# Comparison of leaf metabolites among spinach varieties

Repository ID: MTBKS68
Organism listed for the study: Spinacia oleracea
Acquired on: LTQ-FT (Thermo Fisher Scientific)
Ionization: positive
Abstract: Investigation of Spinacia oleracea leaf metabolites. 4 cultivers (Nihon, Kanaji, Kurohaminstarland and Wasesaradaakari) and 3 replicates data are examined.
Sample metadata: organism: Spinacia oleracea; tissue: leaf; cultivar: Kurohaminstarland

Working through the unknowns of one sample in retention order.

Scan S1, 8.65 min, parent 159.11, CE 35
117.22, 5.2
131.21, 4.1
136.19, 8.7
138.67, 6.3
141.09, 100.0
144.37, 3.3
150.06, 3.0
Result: Tentative composition C7H15N2O2+. This spectrum alone may not be enough to confirm it.

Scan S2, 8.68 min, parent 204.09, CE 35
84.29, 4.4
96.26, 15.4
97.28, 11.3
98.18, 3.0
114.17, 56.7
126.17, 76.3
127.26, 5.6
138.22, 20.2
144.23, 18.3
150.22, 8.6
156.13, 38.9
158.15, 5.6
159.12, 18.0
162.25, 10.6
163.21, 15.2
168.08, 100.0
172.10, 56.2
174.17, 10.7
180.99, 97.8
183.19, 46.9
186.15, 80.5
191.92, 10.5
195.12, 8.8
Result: Tentative composition C8H14NO5+. This spectrum alone may not be enough to confirm it.

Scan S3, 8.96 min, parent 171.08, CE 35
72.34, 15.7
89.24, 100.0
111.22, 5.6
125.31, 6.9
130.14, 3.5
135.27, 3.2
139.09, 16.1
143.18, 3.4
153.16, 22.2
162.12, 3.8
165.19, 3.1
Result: Tentative composition C7H11N2O3+. This spectrum alone may not be enough to confirm it.

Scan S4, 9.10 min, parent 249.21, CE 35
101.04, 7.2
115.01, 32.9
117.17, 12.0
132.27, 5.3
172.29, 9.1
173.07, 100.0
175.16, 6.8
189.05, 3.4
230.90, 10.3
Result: Tentative composition C13H29O4+. This spectrum alone may not be enough to confirm it.

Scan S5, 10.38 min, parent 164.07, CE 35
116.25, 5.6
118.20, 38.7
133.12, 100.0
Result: Tentative composition C6H14NO2S+. This spectrum alone may not be enough to confirm it.

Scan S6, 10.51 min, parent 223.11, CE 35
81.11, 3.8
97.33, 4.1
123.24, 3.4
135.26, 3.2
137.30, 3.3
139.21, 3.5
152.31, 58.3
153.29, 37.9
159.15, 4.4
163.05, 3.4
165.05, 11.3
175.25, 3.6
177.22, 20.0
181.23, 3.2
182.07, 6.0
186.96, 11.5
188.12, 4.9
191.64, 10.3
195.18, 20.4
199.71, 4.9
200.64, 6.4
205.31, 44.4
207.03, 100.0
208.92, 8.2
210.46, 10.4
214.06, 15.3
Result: Tentative composition C11H15N2O3+. This spectrum alone may not be enough to confirm it.

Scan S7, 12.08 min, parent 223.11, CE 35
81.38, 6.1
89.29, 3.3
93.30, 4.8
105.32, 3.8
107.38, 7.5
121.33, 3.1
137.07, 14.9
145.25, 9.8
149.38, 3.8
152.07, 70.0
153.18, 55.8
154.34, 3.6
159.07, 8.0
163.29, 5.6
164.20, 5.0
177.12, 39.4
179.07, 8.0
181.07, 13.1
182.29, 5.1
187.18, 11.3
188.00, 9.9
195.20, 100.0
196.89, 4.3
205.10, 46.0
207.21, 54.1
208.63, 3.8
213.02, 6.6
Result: Tentative composition C11H15N2O3+. This spectrum alone may not be enough to confirm it.

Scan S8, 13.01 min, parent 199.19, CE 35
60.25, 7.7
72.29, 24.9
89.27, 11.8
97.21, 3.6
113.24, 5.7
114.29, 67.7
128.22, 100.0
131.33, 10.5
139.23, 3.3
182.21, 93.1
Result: Tentative composition C10H23N4+. This spectrum alone may not be enough to confirm it.

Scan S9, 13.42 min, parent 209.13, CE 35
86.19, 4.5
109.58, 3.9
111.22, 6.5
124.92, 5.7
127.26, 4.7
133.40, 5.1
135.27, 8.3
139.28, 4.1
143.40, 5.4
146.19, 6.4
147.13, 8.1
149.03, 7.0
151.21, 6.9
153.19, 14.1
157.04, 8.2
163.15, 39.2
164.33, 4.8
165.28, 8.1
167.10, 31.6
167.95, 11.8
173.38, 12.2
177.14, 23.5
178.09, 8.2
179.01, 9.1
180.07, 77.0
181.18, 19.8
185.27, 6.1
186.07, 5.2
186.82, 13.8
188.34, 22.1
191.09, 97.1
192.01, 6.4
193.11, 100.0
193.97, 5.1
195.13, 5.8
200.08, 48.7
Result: Tentative composition C11H17N2O2+. This spectrum alone may not be enough to confirm it.

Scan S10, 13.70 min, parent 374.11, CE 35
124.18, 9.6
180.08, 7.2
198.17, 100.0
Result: Tentative composition C15H20NO10+. This spectrum alone may not be enough to confirm it.

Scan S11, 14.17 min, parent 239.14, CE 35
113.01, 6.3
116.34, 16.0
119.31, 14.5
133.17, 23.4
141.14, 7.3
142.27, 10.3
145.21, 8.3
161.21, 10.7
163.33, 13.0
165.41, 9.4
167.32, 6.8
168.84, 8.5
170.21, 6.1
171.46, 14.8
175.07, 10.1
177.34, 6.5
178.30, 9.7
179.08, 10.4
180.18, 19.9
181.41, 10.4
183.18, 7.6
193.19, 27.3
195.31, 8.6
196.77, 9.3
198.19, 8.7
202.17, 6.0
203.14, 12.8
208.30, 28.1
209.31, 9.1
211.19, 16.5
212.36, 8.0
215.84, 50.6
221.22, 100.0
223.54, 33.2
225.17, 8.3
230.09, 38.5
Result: Tentative composition C12H19N2O3+. This spectrum alone may not be enough to confirm it.

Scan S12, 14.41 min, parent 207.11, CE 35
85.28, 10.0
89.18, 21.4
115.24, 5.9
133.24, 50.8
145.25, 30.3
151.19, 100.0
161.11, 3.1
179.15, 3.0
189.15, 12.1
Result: Tentative composition C11H15N2O2+. This spectrum alone may not be enough to confirm it.

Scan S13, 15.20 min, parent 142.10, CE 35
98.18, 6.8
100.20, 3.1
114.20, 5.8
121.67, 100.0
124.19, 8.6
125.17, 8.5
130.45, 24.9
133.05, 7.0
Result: Tentative composition C6H12N3O+. This spectrum alone may not be enough to confirm it.

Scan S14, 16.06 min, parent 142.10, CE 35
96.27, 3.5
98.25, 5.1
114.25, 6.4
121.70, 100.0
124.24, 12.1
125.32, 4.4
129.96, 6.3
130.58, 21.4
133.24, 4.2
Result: Tentative composition C6H12N3O+. This spectrum alone may not be enough to confirm it.

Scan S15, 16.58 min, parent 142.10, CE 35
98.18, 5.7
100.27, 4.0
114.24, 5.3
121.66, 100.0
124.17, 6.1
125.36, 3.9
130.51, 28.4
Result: Tentative composition C6H12N3O+. This spectrum alone may not be enough to confirm it.
